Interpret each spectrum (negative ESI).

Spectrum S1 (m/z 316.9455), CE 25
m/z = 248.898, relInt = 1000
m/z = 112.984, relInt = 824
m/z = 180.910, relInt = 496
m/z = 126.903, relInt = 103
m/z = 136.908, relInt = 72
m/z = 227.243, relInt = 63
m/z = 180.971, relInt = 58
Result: Likely inorganic or metal-containing ion. The spectrum may be mixed. RT 1294 s.

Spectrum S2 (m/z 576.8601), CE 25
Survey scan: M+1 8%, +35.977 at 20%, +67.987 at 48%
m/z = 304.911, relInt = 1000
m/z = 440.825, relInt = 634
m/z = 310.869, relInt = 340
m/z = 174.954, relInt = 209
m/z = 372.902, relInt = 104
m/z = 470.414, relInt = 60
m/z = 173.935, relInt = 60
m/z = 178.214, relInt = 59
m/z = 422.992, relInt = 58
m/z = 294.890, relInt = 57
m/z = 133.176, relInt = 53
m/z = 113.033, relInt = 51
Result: Likely inorganic or metal-containing ion. RT 1294 s.

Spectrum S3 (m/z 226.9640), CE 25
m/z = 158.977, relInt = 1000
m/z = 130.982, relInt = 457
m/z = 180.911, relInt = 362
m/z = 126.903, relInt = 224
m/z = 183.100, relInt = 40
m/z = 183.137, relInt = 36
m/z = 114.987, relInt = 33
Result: Likely inorganic or metal-containing ion. The spectrum may be mixed. RT 1295 s.

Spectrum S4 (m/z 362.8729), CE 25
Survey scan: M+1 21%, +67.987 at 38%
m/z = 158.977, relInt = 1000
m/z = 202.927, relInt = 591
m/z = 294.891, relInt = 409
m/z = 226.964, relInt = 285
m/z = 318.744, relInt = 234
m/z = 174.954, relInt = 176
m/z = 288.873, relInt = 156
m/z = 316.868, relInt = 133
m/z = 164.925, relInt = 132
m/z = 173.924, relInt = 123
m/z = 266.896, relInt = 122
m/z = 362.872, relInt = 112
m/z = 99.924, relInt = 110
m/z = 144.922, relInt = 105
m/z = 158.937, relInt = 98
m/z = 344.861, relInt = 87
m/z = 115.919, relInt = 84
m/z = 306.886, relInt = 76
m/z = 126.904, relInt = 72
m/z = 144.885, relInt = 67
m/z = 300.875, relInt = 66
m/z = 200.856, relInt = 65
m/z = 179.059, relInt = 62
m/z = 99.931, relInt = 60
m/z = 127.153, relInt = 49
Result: Likely inorganic or metal-containing ion. RT 1295 s.

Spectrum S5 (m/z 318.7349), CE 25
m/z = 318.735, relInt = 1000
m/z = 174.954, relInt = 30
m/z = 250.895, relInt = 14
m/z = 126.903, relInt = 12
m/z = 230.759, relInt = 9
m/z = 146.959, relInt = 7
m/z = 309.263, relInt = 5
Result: Likely inorganic or metal-containing ion. A better scan would help confirm this. RT 1294 s.

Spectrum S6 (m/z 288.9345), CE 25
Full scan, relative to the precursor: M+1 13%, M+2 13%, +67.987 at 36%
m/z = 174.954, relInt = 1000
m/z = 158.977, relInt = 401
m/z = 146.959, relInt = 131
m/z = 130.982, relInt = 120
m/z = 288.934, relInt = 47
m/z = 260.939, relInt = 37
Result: Likely inorganic or metal-containing ion. RT 1294 s.

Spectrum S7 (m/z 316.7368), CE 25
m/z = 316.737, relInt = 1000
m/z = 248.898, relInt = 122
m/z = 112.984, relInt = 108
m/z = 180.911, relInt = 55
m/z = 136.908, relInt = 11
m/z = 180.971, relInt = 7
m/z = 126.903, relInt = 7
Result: Likely inorganic or metal-containing ion. RT 1294 s.

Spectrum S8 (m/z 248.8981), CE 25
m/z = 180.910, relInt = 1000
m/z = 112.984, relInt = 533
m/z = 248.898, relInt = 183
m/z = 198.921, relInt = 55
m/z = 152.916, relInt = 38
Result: Likely inorganic or metal-containing ion. The spectrum may be mixed. RT 1294 s.

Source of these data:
Source: Mus musculus
Mass spectrometer: Thermo Q Exactive Plus Orbitrap
Material: liver
Genotype: wild type
Treatment: high-fat diet
Time: 16 weeks
Method: negative mode, reversed phase C18
Run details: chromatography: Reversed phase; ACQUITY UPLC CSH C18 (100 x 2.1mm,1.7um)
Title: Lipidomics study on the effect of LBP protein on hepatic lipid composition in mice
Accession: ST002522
